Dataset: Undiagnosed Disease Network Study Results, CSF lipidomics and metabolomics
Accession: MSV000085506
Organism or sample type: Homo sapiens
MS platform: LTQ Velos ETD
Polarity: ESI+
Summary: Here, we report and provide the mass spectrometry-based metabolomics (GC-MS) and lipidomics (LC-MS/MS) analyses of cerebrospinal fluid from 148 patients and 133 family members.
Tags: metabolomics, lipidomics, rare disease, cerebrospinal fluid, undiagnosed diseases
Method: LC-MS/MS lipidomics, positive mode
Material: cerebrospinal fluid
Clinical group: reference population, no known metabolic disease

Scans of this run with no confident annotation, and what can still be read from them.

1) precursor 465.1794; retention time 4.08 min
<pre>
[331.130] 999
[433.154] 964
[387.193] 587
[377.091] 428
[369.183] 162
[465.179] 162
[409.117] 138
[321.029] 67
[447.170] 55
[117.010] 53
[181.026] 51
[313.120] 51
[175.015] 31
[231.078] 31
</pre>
Formula candidates: C20H35O8P2+ (100% of fragment height). Mass differences fit CH4O to 433.154, C4H8 to 409.117.

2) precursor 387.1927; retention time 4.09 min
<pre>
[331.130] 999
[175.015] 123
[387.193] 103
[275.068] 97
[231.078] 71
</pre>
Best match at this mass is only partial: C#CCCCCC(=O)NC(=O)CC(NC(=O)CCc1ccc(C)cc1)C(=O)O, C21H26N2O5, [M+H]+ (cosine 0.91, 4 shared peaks). Formula candidates: C19H32O6P+ (100% of fragment height); C21H27N2O5+ (100% of fragment height). Mass differences fit C4H8 to 331.130.

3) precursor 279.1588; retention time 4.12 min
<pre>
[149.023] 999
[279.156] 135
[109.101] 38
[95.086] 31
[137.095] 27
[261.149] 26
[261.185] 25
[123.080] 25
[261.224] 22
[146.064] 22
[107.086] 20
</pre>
Tentatively Dibutyl phthalate, CCCCOC(=O)c1ccccc1C(=O)OCCCC or a related isomer (C16H22O4, [M+H]+).
Fragment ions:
- 149.023 C8H5O3+ (C8H18O lost)
Candidates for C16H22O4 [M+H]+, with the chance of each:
- Dibutyl phthalate, CCCCOC(=O)c1ccccc1C(=O)OCCCC 0.50
- Diisobutyl phthalate, CC(C)COC(=O)c1ccccc1C(=O)OCC(C)C 0.07
- MEHP, CCCCC(CC)COC(=O)c1ccccc1C(=O)O 0.05
- none of these 0.38

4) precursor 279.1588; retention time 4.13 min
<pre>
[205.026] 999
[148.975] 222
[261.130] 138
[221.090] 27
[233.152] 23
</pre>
Composition C16H23O4+; not identified further. A better scan would help confirm this. Much of the strong signal is not assigned to this ion.

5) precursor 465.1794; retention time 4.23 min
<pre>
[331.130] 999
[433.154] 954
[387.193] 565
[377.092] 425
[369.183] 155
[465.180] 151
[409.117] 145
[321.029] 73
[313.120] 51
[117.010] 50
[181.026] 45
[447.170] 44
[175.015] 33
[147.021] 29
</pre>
Formula candidates: C20H35O8P2+ (100% of fragment height). Mass differences fit CH4O to 433.154, C4H8 to 409.117.

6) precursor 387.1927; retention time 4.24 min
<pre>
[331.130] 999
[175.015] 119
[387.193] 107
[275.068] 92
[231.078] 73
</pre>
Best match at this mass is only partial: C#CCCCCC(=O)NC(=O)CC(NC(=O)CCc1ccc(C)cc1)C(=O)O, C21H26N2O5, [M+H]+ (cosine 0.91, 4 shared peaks). Formula candidates: C19H32O6P+ (100% of fragment height); C21H27N2O5+ (100% of fragment height). Mass differences fit C4H8 to 331.130.

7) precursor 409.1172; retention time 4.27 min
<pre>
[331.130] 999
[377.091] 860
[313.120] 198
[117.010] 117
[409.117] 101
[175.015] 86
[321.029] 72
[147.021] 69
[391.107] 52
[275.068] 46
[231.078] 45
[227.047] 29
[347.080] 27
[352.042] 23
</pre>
Reads as metal adduct ion.

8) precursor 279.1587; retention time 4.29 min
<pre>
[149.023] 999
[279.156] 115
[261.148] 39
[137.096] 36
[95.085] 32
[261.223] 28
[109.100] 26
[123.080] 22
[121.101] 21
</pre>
Tentatively Dibutyl phthalate, CCCCOC(=O)c1ccccc1C(=O)OCCCC or a related isomer (C16H22O4, [M+H]+).
Fragment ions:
- 149.023 C8H5O3+ (C8H18O lost)
Candidates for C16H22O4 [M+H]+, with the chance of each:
- Dibutyl phthalate, CCCCOC(=O)c1ccccc1C(=O)OCCCC 0.51
- Diisobutyl phthalate, CC(C)COC(=O)c1ccccc1C(=O)OCC(C)C 0.07
- MEHP, CCCCC(CC)COC(=O)c1ccccc1C(=O)O 0.05
- none of these 0.37

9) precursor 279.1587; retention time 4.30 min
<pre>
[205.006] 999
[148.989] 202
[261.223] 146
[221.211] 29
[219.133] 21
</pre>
Composition C16H23O4+; not identified further. A better scan would help confirm this. Much of the strong signal is not assigned to this ion.

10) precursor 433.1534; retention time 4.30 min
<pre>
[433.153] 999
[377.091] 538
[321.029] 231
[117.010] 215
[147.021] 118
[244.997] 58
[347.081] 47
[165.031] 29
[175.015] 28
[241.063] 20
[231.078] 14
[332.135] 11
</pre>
Best ion formula, uncertain: C19H31O7P2+.
Fragment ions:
- 147.021 C5H8O3P+
- 165.031 C5H10O4P+
- 175.015 C6H8O4P+
- 244.997 C5H11O7P2+ (C14H20 lost)
- 321.029 C11H15O7P2+ (C8H16 lost)
- 347.081 C14H21O6P2+ (C5H10O lost)
- 377.091 C15H23O7P2+ (C4H8 lost)
- 433.153 C19H31O7P2+ (precursor)
Candidates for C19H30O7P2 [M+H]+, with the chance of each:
- CC(C)(C)c1ccc(OP2(=O)OCC3(COP(=O)(O)C3)CO2)c(C(C)(C)C)c1 (in silico) 0.16
- none of these 0.84

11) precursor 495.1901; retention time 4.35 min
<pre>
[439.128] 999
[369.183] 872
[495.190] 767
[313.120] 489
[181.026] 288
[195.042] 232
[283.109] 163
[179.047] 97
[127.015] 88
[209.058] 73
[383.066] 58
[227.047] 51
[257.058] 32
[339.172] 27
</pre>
Formula candidates: C21H37O9P2+ (100% of fragment height). Mass differences fit C4H8 to 439.128.

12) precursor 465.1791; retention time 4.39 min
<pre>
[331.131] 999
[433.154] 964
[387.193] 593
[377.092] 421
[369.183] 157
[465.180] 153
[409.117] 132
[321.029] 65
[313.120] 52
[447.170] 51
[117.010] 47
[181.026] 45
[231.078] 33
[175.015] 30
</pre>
Mass differences fit CH4O to 433.154, C4H8 to 409.117.

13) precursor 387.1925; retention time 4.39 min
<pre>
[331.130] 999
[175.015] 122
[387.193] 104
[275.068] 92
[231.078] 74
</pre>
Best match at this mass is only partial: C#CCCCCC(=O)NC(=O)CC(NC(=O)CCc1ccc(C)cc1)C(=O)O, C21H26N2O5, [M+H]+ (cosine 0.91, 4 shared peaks). Formula candidates: C21H27N2O5+ (100% of fragment height); C19H32O6P+ (100% of fragment height). Mass differences fit C4H8 to 331.130.

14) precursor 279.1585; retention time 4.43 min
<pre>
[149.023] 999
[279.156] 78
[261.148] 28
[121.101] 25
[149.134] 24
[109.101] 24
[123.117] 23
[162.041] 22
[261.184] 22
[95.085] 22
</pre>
Tentatively Dibutyl phthalate, CCCCOC(=O)c1ccccc1C(=O)OCCCC or a related isomer (C16H22O4, [M+H]+). Class: Benzene and substituted derivatives.
Fragment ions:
- 149.023 C8H5O3+ (C8H18O lost)
Candidates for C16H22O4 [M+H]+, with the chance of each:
- Dibutyl phthalate, CCCCOC(=O)c1ccccc1C(=O)OCCCC 0.51
- Diisobutyl phthalate, CC(C)COC(=O)c1ccccc1C(=O)OCC(C)C 0.07
- MEHP, CCCCC(CC)COC(=O)c1ccccc1C(=O)O 0.05
- none of these 0.37

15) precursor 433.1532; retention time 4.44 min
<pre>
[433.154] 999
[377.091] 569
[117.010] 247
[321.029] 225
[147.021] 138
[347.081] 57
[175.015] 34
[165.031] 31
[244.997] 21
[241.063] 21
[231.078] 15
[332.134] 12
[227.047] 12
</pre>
Best ion formula, uncertain: C19H31O7P2+.
Fragment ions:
- 147.021 C5H8O3P+
- 165.031 C5H10O4P+
- 175.015 C6H8O4P+
- 321.029 C11H15O7P2+ (C8H16 lost)
- 347.081 C14H21O6P2+ (C5H10O lost)
- 377.091 C15H23O7P2+ (C4H8 lost)
- 433.154 C19H31O7P2+ (precursor)
Candidates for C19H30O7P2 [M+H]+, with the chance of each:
- CC(C)(C)c1ccc(OP2(=O)OCC3(COP(=O)(O)C3)CO2)c(C(C)(C)C)c1 (in silico) 0.16
- none of these 0.84

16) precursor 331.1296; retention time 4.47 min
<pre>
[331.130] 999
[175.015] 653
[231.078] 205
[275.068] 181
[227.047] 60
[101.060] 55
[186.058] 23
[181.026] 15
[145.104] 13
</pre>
Best ion formula, uncertain: C15H24O6P+.
Fragment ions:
- 101.060 C5H9O2+
- 175.015 C6H8O4P+ (C9H16O2 lost)
- 227.047 C10H12O4P+ (C5H12O2 lost)
- 231.078 C10H16O4P+ (C5H8O2 lost)
- 275.068 C11H16O6P+ (C4H8 lost)
- 331.130 C15H24O6P+ (precursor)
Candidates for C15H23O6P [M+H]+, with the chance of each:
- CCCCOP(=O)(OCC1(CO)COC1)Oc1ccccc1 (in silico) 0.15
- none of these 0.85

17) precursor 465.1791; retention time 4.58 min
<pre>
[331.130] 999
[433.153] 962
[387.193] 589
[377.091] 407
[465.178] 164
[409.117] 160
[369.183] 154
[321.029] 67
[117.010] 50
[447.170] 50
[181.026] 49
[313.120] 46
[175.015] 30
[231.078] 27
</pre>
Formula candidates: C24H25N4O6+ (95% of fragment height). Mass differences fit CH4O to 433.153, C4H8 to 409.117.

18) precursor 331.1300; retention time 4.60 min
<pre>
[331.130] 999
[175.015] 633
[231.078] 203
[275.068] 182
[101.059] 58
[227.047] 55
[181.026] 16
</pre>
Best ion formula, uncertain: C15H24O6P+.
Fragment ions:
- 101.059 C5H9O2+
- 175.015 C6H8O4P+ (C9H16O2 lost)
- 227.047 C10H12O4P+ (C5H12O2 lost)
- 231.078 C10H16O4P+ (C5H8O2 lost)
- 275.068 C11H16O6P+ (C4H8 lost)
- 331.130 C15H24O6P+ (precursor)
Candidates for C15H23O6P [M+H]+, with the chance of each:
- CCCCOP(=O)(OCC1(CO)COC1)Oc1ccccc1 (in silico) 0.15
- none of these 0.85

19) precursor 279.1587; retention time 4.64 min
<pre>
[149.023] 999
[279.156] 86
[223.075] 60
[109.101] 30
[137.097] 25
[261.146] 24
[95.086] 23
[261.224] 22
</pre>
Tentatively Dibutyl phthalate, CCCCOC(=O)c1ccccc1C(=O)OCCCC or a related isomer (C16H22O4, [M+H]+).
Fragment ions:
- 149.023 C8H5O3+ (C8H18O lost)
- 279.156 C16H23O4+ (precursor)
Candidates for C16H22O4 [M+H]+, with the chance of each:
- Dibutyl phthalate, CCCCOC(=O)c1ccccc1C(=O)OCCCC 0.51
- Diisobutyl phthalate, CC(C)COC(=O)c1ccccc1C(=O)OCC(C)C 0.07
- MEHP, CCCCC(CC)COC(=O)c1ccccc1C(=O)O 0.05
- none of these 0.37

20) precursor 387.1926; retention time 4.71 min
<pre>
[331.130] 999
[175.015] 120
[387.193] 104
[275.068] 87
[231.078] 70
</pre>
Best ion formula, uncertain: C21H27N2O5+. Another ion of the same compound would help confirm this.
Fragment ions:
- 231.078 C12H11N2O3+ (C9H16O2 lost)
- 275.068 C13H11N2O5+ (C8H16 lost)
- 331.130 C17H19N2O5+ (C4H8 lost)
- 387.193 C21H27N2O5+ (precursor)

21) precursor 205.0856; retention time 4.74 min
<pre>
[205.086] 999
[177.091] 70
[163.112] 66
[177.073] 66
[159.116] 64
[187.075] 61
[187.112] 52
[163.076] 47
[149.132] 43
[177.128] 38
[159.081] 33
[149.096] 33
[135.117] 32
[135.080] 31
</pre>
Best ion formula, uncertain: C12H13O3+.

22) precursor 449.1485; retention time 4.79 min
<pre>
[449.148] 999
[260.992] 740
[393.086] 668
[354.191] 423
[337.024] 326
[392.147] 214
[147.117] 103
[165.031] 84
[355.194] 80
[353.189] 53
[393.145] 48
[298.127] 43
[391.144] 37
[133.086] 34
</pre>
Mass differences fit C4H8 to 393.086. Low-mass fragments fit 147.117 C11H15+.

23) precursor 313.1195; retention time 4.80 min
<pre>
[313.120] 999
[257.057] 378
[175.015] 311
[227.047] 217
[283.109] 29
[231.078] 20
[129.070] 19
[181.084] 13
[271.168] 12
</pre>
Formula candidates: C17H17N2O4+ (80% of fragment height). Mass differences fit C4H8 to 257.057. Low-mass fragments fit 129.070 C10H9+.

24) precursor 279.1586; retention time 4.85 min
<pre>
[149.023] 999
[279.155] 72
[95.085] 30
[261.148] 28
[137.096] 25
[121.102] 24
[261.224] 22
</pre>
Tentatively Dibutyl phthalate, CCCCOC(=O)c1ccccc1C(=O)OCCCC or a related isomer (C16H22O4, [M+H]+). Class: Benzene and substituted derivatives.
Fragment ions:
- 149.023 C8H5O3+ (C8H18O lost)
Candidates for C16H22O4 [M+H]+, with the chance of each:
- Dibutyl phthalate, CCCCOC(=O)c1ccccc1C(=O)OCCCC 0.52
- Diisobutyl phthalate, CC(C)COC(=O)c1ccccc1C(=O)OCC(C)C 0.07
- MEHP, CCCCC(CC)COC(=O)c1ccccc1C(=O)O 0.05
- none of these 0.36

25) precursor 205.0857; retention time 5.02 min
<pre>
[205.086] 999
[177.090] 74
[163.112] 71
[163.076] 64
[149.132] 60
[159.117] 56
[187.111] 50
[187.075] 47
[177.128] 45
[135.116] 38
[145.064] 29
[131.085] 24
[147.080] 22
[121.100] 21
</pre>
Best ion formula, uncertain: C12H13O3+.

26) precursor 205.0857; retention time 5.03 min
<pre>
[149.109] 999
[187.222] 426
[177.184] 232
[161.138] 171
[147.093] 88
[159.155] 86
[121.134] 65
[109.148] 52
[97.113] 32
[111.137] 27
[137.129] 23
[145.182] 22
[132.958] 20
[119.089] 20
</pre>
Best ion formula, uncertain: C12H13O3+. A better scan would help confirm this. Much of the strong signal is not assigned to this ion.

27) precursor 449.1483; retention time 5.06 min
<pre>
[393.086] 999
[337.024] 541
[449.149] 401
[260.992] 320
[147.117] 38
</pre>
Formula candidates: C21H26N2O7P+ (100% of fragment height). Mass differences fit C4H8 to 393.086.

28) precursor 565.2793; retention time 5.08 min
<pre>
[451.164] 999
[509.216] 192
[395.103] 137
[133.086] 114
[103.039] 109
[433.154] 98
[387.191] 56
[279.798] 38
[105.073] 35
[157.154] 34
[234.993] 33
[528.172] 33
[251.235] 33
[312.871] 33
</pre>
Mass differences fit C4H8 to 509.216. Low-mass fragments fit 103.039 C4H7O3+.

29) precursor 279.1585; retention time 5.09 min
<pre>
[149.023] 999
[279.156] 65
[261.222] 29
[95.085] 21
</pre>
Tentatively Dibutyl phthalate, CCCCOC(=O)c1ccccc1C(=O)OCCCC or a related isomer (C16H22O4, [M+H]+).
Fragment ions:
- 149.023 C8H5O3+ (C8H18O lost)
Candidates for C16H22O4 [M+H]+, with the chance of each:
- Dibutyl phthalate, CCCCOC(=O)c1ccccc1C(=O)OCCCC 0.51
- Diisobutyl phthalate, CC(C)COC(=O)c1ccccc1C(=O)OCC(C)C 0.07
- MEHP, CCCCC(CC)COC(=O)c1ccccc1C(=O)O 0.05
- none of these 0.37
